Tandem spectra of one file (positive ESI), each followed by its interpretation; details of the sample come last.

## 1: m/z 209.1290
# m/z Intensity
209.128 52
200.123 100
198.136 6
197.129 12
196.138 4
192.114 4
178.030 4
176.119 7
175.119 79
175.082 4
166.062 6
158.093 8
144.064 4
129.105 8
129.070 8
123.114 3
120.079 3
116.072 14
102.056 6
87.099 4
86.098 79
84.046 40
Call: Tentative composition C11H17N2O2+. This ion alone may not settle the call. Some main peaks are unassigned, so the spectrum may be mixed. RT 44 s.

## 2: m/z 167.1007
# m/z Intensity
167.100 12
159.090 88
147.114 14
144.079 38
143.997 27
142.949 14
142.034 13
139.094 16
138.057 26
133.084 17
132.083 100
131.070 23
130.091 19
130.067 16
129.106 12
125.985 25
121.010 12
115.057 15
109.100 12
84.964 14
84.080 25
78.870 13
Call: No confident formula. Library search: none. RT 59 s.

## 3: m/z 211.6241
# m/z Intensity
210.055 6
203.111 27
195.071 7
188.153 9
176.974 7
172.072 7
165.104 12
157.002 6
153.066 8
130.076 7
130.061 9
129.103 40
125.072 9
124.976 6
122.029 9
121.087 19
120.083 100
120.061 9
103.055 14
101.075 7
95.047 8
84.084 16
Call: No confident formula. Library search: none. RT 62 s.

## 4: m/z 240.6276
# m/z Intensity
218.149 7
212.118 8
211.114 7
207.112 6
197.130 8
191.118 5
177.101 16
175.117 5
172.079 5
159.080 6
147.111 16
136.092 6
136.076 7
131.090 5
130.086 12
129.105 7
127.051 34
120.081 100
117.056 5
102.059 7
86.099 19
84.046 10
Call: No confident formula. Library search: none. RT 101 s.

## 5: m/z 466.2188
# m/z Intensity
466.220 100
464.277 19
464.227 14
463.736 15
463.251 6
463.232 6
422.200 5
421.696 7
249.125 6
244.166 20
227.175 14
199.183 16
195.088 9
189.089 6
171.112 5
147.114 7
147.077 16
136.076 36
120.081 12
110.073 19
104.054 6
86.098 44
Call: Low-mass fragments fit 147.114 C6H15N2O2+, 147.077 C5H11N2O3+, 136.076 C8H10NO+, 120.081 C8H10N+. No confident formula. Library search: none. RT 125 s.

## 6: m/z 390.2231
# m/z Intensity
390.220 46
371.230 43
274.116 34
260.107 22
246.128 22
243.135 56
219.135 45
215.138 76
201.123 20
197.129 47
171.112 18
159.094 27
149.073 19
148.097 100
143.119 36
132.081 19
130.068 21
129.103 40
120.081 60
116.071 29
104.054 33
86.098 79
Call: Tentative composition C17H32N3O7+. RT 149 s.
Assigned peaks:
  86.098: C5H12N+
  116.071: C5H10NO2+
  120.081: C8H10N+
  129.103: C6H13N2O+
  132.081: C9H10N+
  143.119: C7H15N2O+
  148.097: C6H14NO3+
  197.129: C10H17N2O2+ loss of C7H15NO5
  219.135: C9H19N2O4+ loss of C8H13NO3
  243.135: C11H19N2O4+ loss of C6H13NO3
  274.116: C11H18N2O6+•
  390.220: C17H32N3O7+ precursor

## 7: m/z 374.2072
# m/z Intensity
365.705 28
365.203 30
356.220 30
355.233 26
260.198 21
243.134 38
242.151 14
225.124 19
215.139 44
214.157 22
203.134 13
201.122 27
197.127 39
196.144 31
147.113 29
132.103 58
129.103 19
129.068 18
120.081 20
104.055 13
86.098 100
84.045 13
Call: Low-mass fragments fit 132.103 C6H14NO2+, 129.103 C6H13N2O+, 120.081 C8H10N+, 84.045 C4H6NO+. No confident formula. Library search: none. RT 151 s.

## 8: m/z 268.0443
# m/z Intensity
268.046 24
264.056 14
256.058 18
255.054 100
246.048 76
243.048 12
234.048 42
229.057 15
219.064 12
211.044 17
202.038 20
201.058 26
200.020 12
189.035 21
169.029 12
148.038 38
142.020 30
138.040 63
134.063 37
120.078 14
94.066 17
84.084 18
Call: Low-mass fragments fit 94.066 C6H8N+. No confident formula. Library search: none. RT 156 s.

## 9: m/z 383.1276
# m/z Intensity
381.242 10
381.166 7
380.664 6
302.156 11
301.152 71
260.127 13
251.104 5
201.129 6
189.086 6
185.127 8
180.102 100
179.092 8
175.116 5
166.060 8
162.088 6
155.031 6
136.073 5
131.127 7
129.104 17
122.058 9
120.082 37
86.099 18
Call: Tentative composition C17H23N2O6S+. RT 193 s.
Assigned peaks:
  120.082: C8H10N+
  155.031: C2H7N2O6+
  175.116: C9H19OS+
  179.092: C7H15O5+
  180.102: C10H14NO2+
  251.104: C12H15N2O4+ loss of C5H8O2S

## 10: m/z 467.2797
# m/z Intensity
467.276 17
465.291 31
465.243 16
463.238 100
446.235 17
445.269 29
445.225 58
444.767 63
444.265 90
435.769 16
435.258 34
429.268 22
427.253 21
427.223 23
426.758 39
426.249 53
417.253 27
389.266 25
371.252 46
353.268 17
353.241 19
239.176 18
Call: No confident formula. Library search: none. RT 337 s.

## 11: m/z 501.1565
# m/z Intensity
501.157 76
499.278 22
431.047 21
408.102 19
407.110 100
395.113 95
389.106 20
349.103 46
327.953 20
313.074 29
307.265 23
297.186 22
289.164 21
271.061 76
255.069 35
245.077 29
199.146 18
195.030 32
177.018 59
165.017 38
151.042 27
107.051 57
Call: Tentative composition C29H25O8+. A better scan would help confirm this. RT 364 s.

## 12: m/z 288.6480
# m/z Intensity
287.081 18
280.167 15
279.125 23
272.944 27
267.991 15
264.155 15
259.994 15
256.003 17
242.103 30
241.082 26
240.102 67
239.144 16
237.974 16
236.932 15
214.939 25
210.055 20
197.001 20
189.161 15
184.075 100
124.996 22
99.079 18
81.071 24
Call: Low-mass fragments fit 81.071 C6H9+. No confident formula. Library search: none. RT 439 s.

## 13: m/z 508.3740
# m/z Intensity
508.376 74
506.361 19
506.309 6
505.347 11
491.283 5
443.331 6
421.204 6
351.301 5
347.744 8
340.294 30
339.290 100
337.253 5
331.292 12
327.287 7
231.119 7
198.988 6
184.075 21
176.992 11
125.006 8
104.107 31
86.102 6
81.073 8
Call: Low-mass fragments fit 104.107 C5H14NO+. No confident formula. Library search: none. RT 491 s.

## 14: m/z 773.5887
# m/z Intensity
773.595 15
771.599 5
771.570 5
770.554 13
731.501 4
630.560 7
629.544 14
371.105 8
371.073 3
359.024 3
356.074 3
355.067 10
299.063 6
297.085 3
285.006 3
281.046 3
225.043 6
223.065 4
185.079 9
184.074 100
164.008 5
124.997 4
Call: Tentative composition C43H83NO8P+. RT 769 s.

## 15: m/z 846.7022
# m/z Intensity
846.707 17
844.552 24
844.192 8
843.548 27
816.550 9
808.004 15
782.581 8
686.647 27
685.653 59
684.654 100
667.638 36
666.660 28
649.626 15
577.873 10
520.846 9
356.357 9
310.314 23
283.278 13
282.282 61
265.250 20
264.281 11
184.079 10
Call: Probably HexCer 42:0;O4, C48H95NO10, as [M+H]+. RT 799 s.

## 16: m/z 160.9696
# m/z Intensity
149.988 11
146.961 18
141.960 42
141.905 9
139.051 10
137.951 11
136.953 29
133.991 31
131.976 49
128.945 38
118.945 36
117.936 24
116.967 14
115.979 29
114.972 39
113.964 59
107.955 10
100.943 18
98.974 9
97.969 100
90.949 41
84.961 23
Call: Likely inorganic or metal-containing ion. RT 898 s.

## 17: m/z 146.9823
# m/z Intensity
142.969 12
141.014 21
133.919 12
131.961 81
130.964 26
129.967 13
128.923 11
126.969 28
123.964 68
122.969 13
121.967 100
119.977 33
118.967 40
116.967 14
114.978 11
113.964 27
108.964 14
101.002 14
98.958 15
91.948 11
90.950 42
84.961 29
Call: Likely inorganic or metal-containing ion. RT 900 s.

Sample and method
Species: Mus musculus
Acquired on: maXis
Strain: C57Bl/6
Health: NASH, obesity, HCC
Genotype: wild type
Time: 11 months
Antibiotics: none
Treatment: high-fat diet
Method: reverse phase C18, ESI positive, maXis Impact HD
Material: feces
Extract: ethanol-water (9:1)
Data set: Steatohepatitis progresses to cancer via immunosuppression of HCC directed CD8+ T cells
